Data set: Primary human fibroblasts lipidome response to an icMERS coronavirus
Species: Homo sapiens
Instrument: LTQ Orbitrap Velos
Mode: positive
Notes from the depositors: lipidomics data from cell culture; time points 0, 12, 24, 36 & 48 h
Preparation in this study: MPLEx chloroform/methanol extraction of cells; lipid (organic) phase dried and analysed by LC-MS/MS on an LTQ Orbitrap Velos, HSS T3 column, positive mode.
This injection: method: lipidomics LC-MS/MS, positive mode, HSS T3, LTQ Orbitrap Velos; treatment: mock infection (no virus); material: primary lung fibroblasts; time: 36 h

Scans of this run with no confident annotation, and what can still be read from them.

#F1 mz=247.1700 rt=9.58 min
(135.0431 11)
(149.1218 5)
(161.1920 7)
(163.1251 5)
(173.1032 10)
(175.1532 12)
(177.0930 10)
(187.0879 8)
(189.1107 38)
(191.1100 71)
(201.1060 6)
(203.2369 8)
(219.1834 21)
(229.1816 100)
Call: The ion is C16H23O2+. This scan alone may not settle the call. Some main peaks are unassigned, so the spectrum may be mixed.

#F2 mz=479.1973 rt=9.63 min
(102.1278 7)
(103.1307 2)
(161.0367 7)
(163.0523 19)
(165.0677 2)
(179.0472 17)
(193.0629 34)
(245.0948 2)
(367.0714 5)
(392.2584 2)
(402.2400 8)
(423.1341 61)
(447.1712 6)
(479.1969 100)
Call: Mass differences fit C4H8 to 423.1341. Assigned ions: 423.1341 C17H29O8P2+, 193.0629 C7H14O4P+, 179.0472 C6H12O4P+, 163.0523 C6H12O3P+. Best ion formula, uncertain: C21H37O8P2+.

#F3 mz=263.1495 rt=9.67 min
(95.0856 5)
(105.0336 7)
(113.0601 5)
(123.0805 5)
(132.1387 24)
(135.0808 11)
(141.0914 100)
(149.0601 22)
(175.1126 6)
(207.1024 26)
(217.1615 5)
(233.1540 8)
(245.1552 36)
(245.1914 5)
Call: Ion C12H23O6+, likely [M+H]+ of C12H22O6; structure open. Another ion of the same compound would help confirm this.

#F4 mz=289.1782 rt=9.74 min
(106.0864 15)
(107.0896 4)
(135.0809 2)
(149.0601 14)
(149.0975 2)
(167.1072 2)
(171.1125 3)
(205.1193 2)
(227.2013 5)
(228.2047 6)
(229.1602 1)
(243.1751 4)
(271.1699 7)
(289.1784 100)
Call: Fragments with one fitting formula: 167.1072 C10H15O2+, 135.0809 C9H11O+. No confident formula. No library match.

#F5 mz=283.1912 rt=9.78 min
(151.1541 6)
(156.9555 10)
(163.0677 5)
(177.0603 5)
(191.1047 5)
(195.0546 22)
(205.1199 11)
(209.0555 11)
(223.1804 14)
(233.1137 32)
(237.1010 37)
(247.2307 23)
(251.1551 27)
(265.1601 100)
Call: Best ion formula, uncertain: C16H27O4+. This scan alone may not settle the call. Some main peaks are unassigned, so the spectrum may be mixed.

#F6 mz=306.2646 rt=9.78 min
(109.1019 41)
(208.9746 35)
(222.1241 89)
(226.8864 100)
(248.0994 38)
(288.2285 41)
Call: Best ion formula, uncertain: C16H36NO4+. Another ion of the same compound would help confirm this.

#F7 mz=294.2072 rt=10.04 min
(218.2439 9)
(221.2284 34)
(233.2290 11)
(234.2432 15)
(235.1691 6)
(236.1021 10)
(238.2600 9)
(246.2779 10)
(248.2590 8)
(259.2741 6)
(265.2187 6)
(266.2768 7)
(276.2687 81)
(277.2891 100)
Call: Best ion formula, uncertain: C17H28NO3+. Some main peaks are unassigned, so the spectrum may be mixed.

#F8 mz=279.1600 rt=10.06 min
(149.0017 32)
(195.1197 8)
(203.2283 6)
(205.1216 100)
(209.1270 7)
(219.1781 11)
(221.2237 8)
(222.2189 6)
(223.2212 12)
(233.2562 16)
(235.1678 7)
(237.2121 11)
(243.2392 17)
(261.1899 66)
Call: The ion is C16H23O4+. This scan alone may not settle the call. Some main peaks are unassigned, so the spectrum may be mixed.

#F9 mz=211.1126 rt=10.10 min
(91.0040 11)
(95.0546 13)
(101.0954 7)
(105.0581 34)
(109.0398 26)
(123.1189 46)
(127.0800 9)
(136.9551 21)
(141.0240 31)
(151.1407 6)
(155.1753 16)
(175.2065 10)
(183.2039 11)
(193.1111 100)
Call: The ion is C15H15O+. This scan alone may not settle the call. Some main peaks are unassigned, so the spectrum may be mixed.

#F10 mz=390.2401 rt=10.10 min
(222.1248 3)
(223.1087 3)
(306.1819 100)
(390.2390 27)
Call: Ion C21H32N3O4+, likely [M+H]+ of C21H31N3O4; structure open.

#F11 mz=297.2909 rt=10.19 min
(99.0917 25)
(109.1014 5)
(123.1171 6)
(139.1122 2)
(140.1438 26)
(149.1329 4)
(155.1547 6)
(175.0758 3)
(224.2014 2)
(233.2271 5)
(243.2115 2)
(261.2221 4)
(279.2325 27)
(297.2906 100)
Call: Ion C18H37N2O+, likely [M+H]+ of C18H36N2O; structure open.
Ranked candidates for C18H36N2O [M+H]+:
  0.16 N-(2,2,6,6-tetramethylpiperidin-4-yl)nonanamide, CCCCCCCCC(=O)NC1CC(C)(C)NC(C)(C)C1
  0.14 CC1(C)CC(OC2CC(C)(C)NC(C)(C)C2)CC(C)(C)N1
  0.10 CC1(C)CCCC(C)(C)N1N1C(C)(C)CC(O)CC1(C)C
  0.60 none of these

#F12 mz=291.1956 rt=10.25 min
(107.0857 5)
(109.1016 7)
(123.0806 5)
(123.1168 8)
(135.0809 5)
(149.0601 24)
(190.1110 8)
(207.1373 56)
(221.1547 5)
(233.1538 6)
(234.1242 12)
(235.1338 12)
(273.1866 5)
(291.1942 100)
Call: Mass differences fit C4H8 to 235.1338. Fragments with one fitting formula: 135.0809 C9H11O+, 123.1168 C9H15+, 123.0806 C8H11O+, 109.1016 C8H13+, 107.0857 C8H11+. No confident formula. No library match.

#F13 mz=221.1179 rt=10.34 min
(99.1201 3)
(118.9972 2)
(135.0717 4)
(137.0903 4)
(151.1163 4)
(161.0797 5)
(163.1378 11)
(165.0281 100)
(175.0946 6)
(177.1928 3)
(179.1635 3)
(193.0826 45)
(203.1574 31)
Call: The ion is C13H17O3+. This scan alone may not settle the call. Some main peaks are unassigned, so the spectrum may be mixed.

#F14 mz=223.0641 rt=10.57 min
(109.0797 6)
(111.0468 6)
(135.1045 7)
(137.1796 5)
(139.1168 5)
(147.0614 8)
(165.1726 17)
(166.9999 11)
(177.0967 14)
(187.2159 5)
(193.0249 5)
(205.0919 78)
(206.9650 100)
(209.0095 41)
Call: Reads as siloxane background ion. This scan alone may not settle the call.

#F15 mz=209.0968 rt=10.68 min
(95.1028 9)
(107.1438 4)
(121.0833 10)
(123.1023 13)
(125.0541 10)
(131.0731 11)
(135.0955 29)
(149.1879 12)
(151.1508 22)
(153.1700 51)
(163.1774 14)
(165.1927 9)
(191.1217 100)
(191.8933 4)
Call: The ion is C15H13O+. This scan alone may not settle the call. Some main peaks are unassigned, so the spectrum may be mixed.

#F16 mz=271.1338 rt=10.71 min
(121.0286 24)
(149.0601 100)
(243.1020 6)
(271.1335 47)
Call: Likely bis(4-ethoxyphenyl)methanone, CCOc1ccc(C(=O)c2ccc(OCC)cc2)cc1 (C17H18O3, [M+H]+). Likely class: Benzene and substituted derivatives.
Ranked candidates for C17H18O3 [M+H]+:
  0.75 bis(4-ethoxyphenyl)methanone, CCOc1ccc(C(=O)c2ccc(OCC)cc2)cc1
  0.03 bis(3-ethyl-4-hydroxyphenyl)methanone, CCc1cc(C(=O)c2ccc(O)c(CC)c2)ccc1O
  0.22 none of these

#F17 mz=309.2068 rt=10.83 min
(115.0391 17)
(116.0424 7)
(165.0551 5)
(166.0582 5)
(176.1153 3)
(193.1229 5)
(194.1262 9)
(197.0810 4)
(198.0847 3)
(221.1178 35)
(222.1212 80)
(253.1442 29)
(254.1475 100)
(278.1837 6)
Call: Mass differences fit C4H8 to 253.1442. The ion is C18H29O4+. This scan alone may not settle the call. Some main peaks are unassigned, so the spectrum may be mixed.

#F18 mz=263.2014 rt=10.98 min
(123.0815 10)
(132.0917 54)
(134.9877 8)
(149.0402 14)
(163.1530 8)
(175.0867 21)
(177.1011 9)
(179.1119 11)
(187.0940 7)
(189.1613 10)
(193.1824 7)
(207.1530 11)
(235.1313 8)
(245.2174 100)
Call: Best ion formula, uncertain: C17H27O2+. This scan alone may not settle the call. Some main peaks are unassigned, so the spectrum may be mixed.

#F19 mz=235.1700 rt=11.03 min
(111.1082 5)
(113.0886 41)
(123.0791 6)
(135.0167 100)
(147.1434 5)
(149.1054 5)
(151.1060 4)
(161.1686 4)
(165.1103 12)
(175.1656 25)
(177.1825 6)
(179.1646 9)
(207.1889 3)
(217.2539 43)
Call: The ion is C15H23O2+. This scan alone may not settle the call. Some main peaks are unassigned, so the spectrum may be mixed.

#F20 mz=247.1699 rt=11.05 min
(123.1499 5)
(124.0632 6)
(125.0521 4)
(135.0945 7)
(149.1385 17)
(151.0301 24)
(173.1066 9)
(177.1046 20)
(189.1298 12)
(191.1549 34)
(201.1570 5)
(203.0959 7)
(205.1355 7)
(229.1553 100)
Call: The ion is C16H23O2+. This scan alone may not settle the call. Some main peaks are unassigned, so the spectrum may be mixed.

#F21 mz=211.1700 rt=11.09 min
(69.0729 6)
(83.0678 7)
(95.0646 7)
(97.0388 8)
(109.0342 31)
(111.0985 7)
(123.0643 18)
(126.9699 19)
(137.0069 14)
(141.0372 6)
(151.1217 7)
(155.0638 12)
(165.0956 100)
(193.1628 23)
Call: The ion is C13H23O2+. This scan alone may not settle the call. Some main peaks are unassigned, so the spectrum may be mixed.

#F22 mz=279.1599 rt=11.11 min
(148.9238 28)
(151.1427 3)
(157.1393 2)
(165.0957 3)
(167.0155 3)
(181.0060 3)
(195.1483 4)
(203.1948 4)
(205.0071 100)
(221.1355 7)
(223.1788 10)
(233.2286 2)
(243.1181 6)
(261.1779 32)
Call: The ion is C16H23O4+. This scan alone may not settle the call. Some main peaks are unassigned, so the spectrum may be mixed.

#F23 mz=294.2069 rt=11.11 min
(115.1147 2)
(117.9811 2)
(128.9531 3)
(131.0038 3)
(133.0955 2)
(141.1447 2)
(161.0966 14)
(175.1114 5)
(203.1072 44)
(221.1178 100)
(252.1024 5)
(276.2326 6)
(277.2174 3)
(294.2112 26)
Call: Ion C17H28NO3+, likely [M+NH4]+ of C17H24O3; structure open. Likely class: Benzene and substituted derivatives.

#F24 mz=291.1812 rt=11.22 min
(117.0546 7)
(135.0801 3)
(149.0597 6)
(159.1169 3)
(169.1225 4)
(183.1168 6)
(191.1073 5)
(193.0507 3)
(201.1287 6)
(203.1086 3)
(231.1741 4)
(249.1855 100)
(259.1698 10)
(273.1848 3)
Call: Best ion formula, uncertain: C14H27O6+. Another ion of the same compound would help confirm this.

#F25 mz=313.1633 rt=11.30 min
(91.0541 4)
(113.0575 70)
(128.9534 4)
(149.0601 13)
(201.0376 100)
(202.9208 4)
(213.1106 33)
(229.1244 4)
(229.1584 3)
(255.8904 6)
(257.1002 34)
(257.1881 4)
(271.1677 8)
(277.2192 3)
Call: Mass differences fit C4H8 to 257.1002. Ion C14H26NaO6+, likely [M+Na]+ of C14H26O6; structure open.
Ranked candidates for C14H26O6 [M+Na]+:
  0.14 CC(C)(C)OC(=O)OCCCCOC(=O)OC(C)(C)C (in silico)
  0.86 none of these

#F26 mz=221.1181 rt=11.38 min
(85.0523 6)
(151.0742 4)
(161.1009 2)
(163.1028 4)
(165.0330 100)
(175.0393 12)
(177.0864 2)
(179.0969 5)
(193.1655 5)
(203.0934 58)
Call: The ion is C13H17O3+. This scan alone may not settle the call. Some main peaks are unassigned, so the spectrum may be mixed.

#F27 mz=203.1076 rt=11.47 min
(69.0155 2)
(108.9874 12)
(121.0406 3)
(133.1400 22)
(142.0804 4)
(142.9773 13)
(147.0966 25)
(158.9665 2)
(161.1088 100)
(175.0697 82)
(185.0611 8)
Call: Best ion formula, uncertain: C13H15O2+. This scan alone may not settle the call. Some main peaks are unassigned, so the spectrum may be mixed.

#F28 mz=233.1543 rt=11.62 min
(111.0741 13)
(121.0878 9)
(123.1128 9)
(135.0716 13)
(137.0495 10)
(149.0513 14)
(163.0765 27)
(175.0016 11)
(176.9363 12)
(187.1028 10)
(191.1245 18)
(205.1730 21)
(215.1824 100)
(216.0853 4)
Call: The ion is C15H21O2+. This scan alone may not settle the call. Some main peaks are unassigned, so the spectrum may be mixed.

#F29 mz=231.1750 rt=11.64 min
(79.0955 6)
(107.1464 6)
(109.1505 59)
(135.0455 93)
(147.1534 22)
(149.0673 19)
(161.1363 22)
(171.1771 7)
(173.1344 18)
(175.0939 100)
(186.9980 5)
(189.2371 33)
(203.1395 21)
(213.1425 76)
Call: The ion is C16H23O+. This scan alone may not settle the call. Some main peaks are unassigned, so the spectrum may be mixed.
